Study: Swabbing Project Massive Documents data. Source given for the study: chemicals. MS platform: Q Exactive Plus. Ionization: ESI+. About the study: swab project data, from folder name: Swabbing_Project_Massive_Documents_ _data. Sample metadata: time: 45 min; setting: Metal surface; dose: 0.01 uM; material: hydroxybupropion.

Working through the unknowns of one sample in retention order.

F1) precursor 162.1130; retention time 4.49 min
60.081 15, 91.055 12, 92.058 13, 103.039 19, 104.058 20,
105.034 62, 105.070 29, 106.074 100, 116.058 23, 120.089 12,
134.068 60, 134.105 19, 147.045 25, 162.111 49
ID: The ion is C7H16NO3+. A better scan would help confirm this. Some main peaks are unassigned, so the spectrum may be mixed.

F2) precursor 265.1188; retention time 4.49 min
93.070 30 [C7H9+ (C6H8N2O4 lost)], 95.050 28 [C6H7O+ (C7H10N2O3 lost)], 107.049 26 [C7H7O+ (C6H10N2O3 lost)], 117.070 38 [C9H9+ (C4H8N2O4 lost)], 127.112 26,
145.065 77 [C10H9O+ (C3H8N2O3 lost)], 159.081 28 [C11H11O+ (C2H6N2O3 lost)], 167.070 50 [C9H11O3+ (C4H6N2O lost)], 173.060 90 [C11H9O2+ (C2H8N2O2 lost)], 190.063 46 [C11H10O3+•],
205.086 100 [C12H13O3+ (CH4N2O lost)], 217.086 38, 247.096 35, 247.133 27
ID: Best ion formula, uncertain: C13H17N2O4+. A better scan would help confirm this. Confidence 0.79.

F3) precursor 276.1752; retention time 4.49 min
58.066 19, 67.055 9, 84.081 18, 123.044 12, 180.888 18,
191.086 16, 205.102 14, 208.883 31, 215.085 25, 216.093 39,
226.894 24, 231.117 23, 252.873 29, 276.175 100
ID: Tentatively cyclobenzaprine, CN(C)CCC=C1c2ccccc2C=Cc2ccccc21 (C20H21N, [M+H]+).

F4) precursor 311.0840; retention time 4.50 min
67.055 59 [C5H7+], 71.050 50 [C4H7O+], 79.055 54 [C6H7+], 81.070 70 [C6H9+], 93.070 74 [C7H9+],
95.086 75 [C7H11+], 105.070 61 [C8H9+], 107.086 100 [C8H11+], 123.081 64 [C8H11O+ (C4H4N4O3S lost)], 125.096 99 [C8H13O+ (C4H2N4O3S lost)],
137.060 48 [C8H9O2+ (C4H6N4O2S lost)], 167.070 46 [C9H11O3+ (C3H4N4OS lost)], 275.200 72, 293.210 81
ID: Best ion formula, uncertain: C12H15N4O4S+. A better scan would help confirm this. Confidence 0.51.
Ranked candidates for C12H14N4O4S [M+H]+: Sulfadimethoxine, COc1cc(NS(=O)(=O)c2ccc(N)cc2)nc(OC)n1 (0.17) | Sulfadoxine, COc1ncnc(NS(=O)(=O)c2ccc(N)cc2)c1OC (0.05) | not listed (0.78)

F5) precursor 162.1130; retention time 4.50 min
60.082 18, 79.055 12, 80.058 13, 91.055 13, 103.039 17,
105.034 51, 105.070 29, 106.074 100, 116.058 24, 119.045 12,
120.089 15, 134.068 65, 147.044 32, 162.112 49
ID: The ion is C7H16NO3+. A better scan would help confirm this. Some main peaks are unassigned, so the spectrum may be mixed.

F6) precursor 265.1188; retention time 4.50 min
81.070 29 [C6H9+ (C7H8N2O4 lost)], 93.070 34 [C7H9+ (C6H8N2O4 lost)], 95.050 31 [C6H7O+ (C7H10N2O3 lost)], 99.045 28 [C5H7O2+ (C8H10N2O2 lost)], 105.070 27 [C8H9+ (C5H8N2O4 lost)],
117.070 35 [C9H9+ (C4H8N2O4 lost)], 127.112 40, 145.065 69 [C10H9O+ (C3H8N2O3 lost)], 167.070 42 [C9H11O3+ (C4H6N2O lost)], 173.060 84 [C11H9O2+ (C2H8N2O2 lost)],
190.062 35 [C11H10O3+•], 205.086 100 [C12H13O3+ (CH4N2O lost)], 217.086 41, 247.133 29
ID: Best ion formula, uncertain: C13H17N2O4+. A better scan would help confirm this. Confidence 0.79.

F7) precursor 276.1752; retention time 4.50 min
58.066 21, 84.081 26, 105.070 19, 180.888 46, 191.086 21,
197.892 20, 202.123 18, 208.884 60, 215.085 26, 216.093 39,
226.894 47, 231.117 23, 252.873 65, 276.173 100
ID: The ion is C20H22N+.

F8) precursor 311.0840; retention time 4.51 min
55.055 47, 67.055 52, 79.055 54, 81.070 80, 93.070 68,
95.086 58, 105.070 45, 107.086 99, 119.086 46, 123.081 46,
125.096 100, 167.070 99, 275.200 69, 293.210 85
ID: Formula candidates: C18H16O3P+ 0.40. Low-mass fragments fit 119.086 C9H11+, 107.086 C8H11+, 105.070 C8H9+, 95.086 C7H11+, 93.070 C7H9+, 81.070 C6H9+, 79.055 C6H7+, 67.055 C5H7+, 55.055 C4H7+.
